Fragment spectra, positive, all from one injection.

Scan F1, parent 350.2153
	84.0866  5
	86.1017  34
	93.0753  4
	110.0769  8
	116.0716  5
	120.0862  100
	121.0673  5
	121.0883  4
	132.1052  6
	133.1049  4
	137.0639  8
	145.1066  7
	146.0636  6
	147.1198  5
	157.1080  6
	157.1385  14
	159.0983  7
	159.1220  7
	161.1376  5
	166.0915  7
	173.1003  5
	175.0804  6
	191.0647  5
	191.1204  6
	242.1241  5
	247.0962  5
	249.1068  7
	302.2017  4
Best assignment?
Best ion formula, uncertain: C20H32NO2S+. This scan alone may not settle the call. Retention time: 226 s.
Peak assignments: m/z 116.0716 C5H10NO2+ | m/z 120.0862 C5H14NS+ | m/z 133.1049 C7H17S+ | m/z 137.0639 C5H13O2S+ | m/z 145.1066 C8H17S+ | m/z 146.0636 C6H12NOS+ | m/z 147.1198 C8H19S+ | m/z 159.1220 C9H19S+ | m/z 161.1376 C9H21S+ | m/z 166.0915 C6H16NO2S+ | m/z 173.1003 C9H17OS+ | m/z 175.0804 C8H15O2S+ | m/z 242.1241 C12H20NO2S+

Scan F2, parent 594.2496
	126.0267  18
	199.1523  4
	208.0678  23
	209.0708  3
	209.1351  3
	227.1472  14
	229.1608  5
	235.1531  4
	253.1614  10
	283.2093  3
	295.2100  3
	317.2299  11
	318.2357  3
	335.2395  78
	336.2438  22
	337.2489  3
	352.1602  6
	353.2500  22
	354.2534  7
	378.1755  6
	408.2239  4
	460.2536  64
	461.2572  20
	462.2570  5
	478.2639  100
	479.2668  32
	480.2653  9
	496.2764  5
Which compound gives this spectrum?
C26H44NO10S2+; most likely C26H43NO10S2 as [M+H]+. No structure assigned. Likely class: Steroids and steroid derivatives. Retention time: 246 s.
Peak assignments: m/z 227.1472 C13H23OS+ | m/z 229.1608 C16H21O+ | m/z 235.1531 C15H23S+ | m/z 496.2764 C26H42NO6S+ (H2O4S lost)

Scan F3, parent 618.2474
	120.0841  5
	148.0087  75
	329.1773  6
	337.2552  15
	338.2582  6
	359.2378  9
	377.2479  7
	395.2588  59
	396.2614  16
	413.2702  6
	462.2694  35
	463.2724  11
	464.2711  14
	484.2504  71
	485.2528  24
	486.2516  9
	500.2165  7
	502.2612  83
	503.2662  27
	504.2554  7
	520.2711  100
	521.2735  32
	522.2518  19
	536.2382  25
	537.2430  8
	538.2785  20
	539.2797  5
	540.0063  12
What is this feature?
Best ion formula, uncertain: C26H46NNaO10PS+. Retention time: 253 s.
Peak assignments: m/z 120.0841 C5H14NS+
Chance of each structure for C26H46NO10PS [M+Na]+: CC(CCC(=O)NCCS(=O)(=O)O)C1CCC2C3C(O)CC4CC(OP(=O)(O)O)CCC4(C)C3CC(O)C12C: 0.17 | none of these: 0.83

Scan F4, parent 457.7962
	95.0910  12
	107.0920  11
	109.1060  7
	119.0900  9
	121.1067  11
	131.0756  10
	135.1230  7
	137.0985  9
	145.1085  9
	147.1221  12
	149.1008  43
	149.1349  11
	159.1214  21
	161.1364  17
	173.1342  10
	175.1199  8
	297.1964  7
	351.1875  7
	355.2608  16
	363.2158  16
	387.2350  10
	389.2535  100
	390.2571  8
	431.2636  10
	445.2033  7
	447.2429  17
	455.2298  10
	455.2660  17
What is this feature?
By mass alone: 173.1342 C13H17+, 149.1349 C11H17+. No formula scored well. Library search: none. Retention time: 307 s.

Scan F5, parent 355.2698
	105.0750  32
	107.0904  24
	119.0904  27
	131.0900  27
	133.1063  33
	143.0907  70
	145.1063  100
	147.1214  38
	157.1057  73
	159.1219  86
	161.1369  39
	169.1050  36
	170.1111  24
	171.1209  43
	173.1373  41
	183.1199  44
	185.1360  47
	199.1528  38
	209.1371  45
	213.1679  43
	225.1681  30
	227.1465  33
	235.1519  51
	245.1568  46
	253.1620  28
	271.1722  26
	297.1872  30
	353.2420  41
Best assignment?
Candidate ion formulas, none certain: C21H39O2S+ (score 0.38, explains 90%). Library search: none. Retention time: 309 s.

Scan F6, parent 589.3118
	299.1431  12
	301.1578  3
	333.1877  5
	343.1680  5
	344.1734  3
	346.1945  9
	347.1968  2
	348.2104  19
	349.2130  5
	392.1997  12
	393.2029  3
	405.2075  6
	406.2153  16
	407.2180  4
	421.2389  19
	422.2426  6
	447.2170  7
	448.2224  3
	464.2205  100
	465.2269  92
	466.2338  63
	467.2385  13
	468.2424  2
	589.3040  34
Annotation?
Candidate ion formulas, none certain: C26H45N4O11+ (score 0.19, explains 97%). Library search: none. Retention time: 296 s.

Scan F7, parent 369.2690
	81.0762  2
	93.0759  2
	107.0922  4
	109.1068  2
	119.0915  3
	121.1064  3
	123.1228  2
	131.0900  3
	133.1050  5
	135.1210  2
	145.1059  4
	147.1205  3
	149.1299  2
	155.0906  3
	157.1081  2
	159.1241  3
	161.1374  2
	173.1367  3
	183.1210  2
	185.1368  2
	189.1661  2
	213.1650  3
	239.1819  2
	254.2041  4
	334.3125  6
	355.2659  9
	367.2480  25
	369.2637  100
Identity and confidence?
Best ion formula, uncertain: C21H37O5+. This scan alone may not settle the call. Retention time: 337 s.

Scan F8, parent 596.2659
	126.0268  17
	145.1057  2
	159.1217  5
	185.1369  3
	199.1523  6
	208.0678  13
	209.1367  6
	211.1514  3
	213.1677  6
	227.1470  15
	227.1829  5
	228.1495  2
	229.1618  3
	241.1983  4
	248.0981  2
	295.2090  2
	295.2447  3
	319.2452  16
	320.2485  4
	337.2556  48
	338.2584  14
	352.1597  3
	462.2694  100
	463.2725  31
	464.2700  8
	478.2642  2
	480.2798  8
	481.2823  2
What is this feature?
Tentatively 3-Sulfocholyltaurine, CC(CCC(=O)NCCS(=O)(=O)O)C1CCC2C3C(O)CC4CC(OS(=O)(=O)O)CCC4(C)C3CC(O)C12C or a related isomer (C26H45NO10S2, [M+H]+). Likely class: Steroids and steroid derivatives. Retention time: 252 s.
Peak assignments: m/z 159.1217 C9H19S+ | m/z 199.1523 C12H23S+ | m/z 209.1367 C13H21S+ | m/z 213.1677 C13H25S+ | m/z 227.1470 C13H23OS+
Chance of each structure for C26H45NO10S2 [M+H]+: 3-Sulfocholyltaurine, CC(CCC(=O)NCCS(=O)(=O)O)C1CCC2C3C(O)CC4CC(OS(=O)(=O)O)CCC4(C)C3CC(O)C12C: 0.40 | CC(CCC(=O)NCCS(=O)(=O)O)C1CCC2C3C(OS(=O)(=O)O)CC4CC(O)CCC4(C)C3CC(O)C12C: 0.13 | CC(CCC(=O)NCCS(=O)(=O)O)C1CCC2C3C(OS(=O)(=O)O)C(O)C4CC(O)CCC4(C)C3CCC12C: 0.06 | none of these: 0.41

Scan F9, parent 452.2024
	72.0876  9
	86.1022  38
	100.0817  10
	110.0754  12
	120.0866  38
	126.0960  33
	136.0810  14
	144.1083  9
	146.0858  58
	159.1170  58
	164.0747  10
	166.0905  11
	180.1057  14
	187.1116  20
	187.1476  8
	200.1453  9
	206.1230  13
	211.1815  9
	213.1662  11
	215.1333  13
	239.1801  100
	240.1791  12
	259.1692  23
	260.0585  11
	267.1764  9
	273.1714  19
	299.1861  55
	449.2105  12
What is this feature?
Candidate ion formulas, none certain: C25H30N3O3S+ (score 0.15, explains 75%). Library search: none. Retention time: 219 s.

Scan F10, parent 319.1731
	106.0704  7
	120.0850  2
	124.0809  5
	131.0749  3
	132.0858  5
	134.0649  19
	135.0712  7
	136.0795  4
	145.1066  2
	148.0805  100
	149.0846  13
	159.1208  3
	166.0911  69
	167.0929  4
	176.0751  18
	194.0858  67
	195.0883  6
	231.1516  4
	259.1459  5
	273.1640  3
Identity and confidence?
Candidate ion formulas, none certain: C14H27N2O4S+ (score 0.18, explains 87%). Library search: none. Retention time: 249 s.

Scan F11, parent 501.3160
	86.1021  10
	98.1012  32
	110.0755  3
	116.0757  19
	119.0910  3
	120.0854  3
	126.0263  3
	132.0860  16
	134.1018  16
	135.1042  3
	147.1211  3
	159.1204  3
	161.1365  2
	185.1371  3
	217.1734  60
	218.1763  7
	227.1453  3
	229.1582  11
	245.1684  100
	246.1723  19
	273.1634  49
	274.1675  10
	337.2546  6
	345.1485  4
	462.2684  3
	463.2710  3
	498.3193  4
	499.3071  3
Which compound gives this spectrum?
Candidate ion formulas, none certain: C29H45N2O3S+ (score 0.10, explains 70%). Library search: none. Retention time: 280 s.

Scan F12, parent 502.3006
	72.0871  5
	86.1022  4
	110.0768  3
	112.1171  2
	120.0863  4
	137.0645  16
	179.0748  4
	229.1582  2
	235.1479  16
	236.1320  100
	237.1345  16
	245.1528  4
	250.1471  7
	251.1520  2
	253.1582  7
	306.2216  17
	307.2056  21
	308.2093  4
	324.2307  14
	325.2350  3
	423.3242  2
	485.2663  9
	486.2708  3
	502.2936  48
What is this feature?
Candidate ion formulas, none certain: C29H44NO4S+ (score 0.23, explains 84%). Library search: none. Retention time: 217 s.

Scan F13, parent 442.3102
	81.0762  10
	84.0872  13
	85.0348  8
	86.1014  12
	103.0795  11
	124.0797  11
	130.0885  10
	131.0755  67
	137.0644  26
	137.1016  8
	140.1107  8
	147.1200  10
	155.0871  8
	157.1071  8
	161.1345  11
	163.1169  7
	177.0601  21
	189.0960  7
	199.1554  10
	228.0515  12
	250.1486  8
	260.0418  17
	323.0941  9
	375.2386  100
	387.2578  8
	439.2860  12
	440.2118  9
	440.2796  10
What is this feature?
By mass alone: 161.1345 C12H17+, 155.0871 C12H11+, 130.0885 C6H12NO2+. No formula scored well. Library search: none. Retention time: 279 s.

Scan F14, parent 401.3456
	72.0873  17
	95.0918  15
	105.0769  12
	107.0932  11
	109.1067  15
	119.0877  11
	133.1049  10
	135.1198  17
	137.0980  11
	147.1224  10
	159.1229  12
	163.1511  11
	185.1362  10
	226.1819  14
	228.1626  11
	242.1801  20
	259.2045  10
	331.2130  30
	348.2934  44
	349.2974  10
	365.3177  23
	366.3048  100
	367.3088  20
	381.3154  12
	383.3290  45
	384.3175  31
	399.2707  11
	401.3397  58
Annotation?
Precursor loses NH3 to 384.3175. By mass alone: 137.0980 C9H13O+. No formula scored well. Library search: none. Retention time: 290 s.

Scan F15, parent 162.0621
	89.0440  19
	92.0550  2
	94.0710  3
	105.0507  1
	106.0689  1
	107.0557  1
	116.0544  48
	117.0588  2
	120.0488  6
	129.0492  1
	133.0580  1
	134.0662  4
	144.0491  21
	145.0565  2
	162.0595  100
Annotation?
C6H12NO2S+; most likely C6H11NO2S as [M+H]+. No structure assigned. Retention time: 210 s.
Peak assignments: m/z 89.0440 C4H9S+ (C2H3NO2 lost) | m/z 116.0544 C5H10NS+ (CH2O2 lost) | m/z 120.0488 C4H10NOS+ (C2H2O lost) | m/z 144.0491 C6H10NOS+ (H2O lost) | m/z 162.0595 C6H12NO2S+ precursor

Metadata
Organism: Mus musculus
Instrument: impact
Preparation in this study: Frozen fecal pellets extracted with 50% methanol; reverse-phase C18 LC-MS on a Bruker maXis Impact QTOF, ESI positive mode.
Infection phase: post
Material: feces
Latitude and longitude as deposited: 32.84 N, 117.26 W
Method: LC-MS C18 positive ESI, maXis Impact
Treatment: uninfected control
Health: healthy
Extract: 50% methanol
Time: day 28 post-infection
Keywords: Chagas, fecal, Trypanosoma cruzi
